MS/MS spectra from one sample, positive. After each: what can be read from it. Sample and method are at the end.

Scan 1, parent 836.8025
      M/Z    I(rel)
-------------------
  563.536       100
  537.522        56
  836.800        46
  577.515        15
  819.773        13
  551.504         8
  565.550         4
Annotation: Best ion formula, uncertain: C53H106NO5+. A better scan would help confirm this. Elutes at 660 s.

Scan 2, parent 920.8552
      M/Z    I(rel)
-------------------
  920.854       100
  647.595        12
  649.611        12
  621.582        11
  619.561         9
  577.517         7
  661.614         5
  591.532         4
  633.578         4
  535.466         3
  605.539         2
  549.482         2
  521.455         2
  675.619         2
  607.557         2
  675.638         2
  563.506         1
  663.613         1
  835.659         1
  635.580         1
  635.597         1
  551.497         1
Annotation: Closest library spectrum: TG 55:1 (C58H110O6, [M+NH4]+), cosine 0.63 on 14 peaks; too weak to name it. No formula scored well. Elutes at 675 s.

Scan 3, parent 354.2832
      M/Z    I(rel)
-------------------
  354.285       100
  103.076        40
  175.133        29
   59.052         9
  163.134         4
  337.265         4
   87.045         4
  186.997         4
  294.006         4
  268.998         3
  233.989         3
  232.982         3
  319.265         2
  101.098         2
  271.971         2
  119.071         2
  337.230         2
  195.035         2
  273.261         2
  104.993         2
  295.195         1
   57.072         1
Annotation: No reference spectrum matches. No formula scored well. Small ions: 163.134 C8H19O3+, 119.071 C5H11O3+, 87.045 C4H7O2+. Elutes at 743 s.

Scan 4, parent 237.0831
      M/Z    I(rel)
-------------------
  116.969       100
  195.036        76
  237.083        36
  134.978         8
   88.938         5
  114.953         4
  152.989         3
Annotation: Probably not a sample metabolite as such: calcium adduct ion, CaC8H21O3S+. Elutes at 669 s.

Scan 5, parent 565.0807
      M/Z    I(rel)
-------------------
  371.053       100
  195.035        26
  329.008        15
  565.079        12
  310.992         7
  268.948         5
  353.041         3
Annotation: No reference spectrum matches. Tentative formulas, best first: C16H27N2O16P2+ 0.10. Elutes at 666 s.

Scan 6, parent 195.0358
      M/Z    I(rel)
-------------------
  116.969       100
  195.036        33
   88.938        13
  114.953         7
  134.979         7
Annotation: Reads as inorganic or metal-containing ion. Elutes at 695 s.

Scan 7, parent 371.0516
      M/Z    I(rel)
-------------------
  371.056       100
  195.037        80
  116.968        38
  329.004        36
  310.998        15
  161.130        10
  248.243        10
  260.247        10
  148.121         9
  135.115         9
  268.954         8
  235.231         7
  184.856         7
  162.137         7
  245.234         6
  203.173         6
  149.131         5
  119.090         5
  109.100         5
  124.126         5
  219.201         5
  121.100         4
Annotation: Reads as metal adduct ion. A better scan would help confirm this. Elutes at 651 s.

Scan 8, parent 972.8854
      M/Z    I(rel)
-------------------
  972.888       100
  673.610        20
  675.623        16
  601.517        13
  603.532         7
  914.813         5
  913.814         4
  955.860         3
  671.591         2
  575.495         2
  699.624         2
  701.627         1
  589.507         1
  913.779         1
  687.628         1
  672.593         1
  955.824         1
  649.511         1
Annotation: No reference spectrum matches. No formula scored well. Precursor loses NH3 to 955.860, C3H9N to 913.814. Elutes at 675 s.

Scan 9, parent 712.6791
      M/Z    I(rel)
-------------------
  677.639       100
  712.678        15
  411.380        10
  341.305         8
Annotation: Ion formula C44H90NO5+; adduct and structure open. Elutes at 590 s.

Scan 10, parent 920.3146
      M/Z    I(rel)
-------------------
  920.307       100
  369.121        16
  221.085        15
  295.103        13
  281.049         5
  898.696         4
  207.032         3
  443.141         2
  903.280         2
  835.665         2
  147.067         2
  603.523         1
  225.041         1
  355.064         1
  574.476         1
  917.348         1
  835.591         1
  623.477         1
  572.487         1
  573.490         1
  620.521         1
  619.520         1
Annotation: Reads as siloxane background ion. Elutes at 583 s.

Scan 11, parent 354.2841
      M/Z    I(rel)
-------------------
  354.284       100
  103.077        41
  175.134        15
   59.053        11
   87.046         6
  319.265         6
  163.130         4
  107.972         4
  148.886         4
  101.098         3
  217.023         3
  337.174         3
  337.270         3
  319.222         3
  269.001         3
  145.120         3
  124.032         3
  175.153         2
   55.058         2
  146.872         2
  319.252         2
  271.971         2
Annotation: C17H40NO6+; most likely C17H36O6 as [M+NH4]+. No structure assigned. A better scan would help confirm this. Elutes at 674 s.
Chance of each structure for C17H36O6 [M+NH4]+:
CCCCOCCOCCOCOCCOCCOCCCC (34%)
something else (66%)
Peaks:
354.284 C17H40NO6+ (precursor)
175.134 C9H19O3+
103.077 C5H11O2+
101.098 C6H13O+

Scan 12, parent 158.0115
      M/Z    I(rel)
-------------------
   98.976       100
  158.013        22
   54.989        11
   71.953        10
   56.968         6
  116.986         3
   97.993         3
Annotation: Reads as inorganic or metal-containing ion. Elutes at 762 s.

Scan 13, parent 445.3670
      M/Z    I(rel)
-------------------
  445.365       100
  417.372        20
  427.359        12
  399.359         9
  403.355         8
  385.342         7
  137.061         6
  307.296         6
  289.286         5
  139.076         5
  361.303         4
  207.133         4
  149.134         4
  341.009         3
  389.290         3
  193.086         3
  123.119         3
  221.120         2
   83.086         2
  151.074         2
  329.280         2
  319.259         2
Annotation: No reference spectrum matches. No formula scored well. Precursor loses H2O to 427.359. Small ions: 149.134 C11H17+, 83.086 C6H11+. Elutes at 590 s.

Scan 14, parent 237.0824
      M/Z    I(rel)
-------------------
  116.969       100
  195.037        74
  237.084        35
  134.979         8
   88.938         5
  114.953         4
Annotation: Probably not a sample metabolite as such: calcium adduct ion, CaC8H21O3S+. Elutes at 704 s.

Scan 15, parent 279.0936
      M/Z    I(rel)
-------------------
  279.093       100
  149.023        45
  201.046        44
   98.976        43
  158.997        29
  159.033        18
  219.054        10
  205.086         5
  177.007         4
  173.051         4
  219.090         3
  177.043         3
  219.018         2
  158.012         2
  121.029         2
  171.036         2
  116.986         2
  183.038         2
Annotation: Ion formula C18H16OP+; adduct and structure open. Elutes at 749 s.

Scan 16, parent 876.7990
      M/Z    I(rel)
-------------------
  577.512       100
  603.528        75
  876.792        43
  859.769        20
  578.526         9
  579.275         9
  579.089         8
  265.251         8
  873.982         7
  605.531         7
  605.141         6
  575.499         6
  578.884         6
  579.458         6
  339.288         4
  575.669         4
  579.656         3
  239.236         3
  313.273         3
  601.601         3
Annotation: Ion formula C55H106NO6+; adduct and structure open. A better scan would help confirm this. Elutes at 637 s.
Peaks:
603.528 C38H69NO4+•
577.512 C36H67NO4+•

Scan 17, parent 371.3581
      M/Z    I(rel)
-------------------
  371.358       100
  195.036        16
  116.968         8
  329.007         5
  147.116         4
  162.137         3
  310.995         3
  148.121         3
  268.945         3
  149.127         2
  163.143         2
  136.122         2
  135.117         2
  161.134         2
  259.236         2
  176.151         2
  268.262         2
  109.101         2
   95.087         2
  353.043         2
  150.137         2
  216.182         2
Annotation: Best ion formula, uncertain: C27H45+. The selected precursor is its M+2 isotope peak. Elutes at 664 s.

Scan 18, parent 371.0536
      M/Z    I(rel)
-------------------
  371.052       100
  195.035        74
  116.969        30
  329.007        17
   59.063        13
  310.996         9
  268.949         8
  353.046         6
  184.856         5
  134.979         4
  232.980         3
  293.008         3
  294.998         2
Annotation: Reads as metal adduct ion. Elutes at 700 s.

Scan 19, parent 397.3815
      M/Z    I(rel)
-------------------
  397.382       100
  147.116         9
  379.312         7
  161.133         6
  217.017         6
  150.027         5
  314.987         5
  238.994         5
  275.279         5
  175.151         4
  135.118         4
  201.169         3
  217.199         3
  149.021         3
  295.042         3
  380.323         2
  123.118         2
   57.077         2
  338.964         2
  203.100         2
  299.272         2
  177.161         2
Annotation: Best ion formula, uncertain: C29H49+. Elutes at 676 s.

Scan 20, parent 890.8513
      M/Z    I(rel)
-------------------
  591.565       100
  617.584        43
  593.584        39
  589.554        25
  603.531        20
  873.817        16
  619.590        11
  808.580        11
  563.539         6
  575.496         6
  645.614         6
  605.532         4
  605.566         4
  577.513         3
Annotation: Best ion formula, uncertain: C57H112NO5+. Another ion of the same compound would help confirm this. Elutes at 677 s.

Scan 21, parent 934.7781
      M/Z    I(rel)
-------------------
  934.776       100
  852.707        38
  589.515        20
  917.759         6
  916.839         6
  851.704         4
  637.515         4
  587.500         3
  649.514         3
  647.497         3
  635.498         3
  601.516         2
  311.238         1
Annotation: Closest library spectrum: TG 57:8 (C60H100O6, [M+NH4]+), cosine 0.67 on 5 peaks; too weak to name it. No formula scored well. Precursor loses NH3 to 917.759. Elutes at 612 s.

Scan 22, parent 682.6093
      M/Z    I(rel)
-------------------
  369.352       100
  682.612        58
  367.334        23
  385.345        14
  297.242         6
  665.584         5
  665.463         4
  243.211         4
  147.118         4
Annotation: [M+NH4]+ of CE 18:2;O, C45H76O3. A better scan would help confirm this. Elutes at 595 s.
Peaks:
682.612 C45H80NO3+ (precursor)
369.352 C27H45+
297.242 C18H33O3+

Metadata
Species: Homo sapiens
Study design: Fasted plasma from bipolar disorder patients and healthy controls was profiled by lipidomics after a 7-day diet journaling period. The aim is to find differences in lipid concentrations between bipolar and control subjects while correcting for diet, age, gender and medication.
Method: positive mode QTOF
Clinical group: healthy control
Material: fasted plasma
Dataset: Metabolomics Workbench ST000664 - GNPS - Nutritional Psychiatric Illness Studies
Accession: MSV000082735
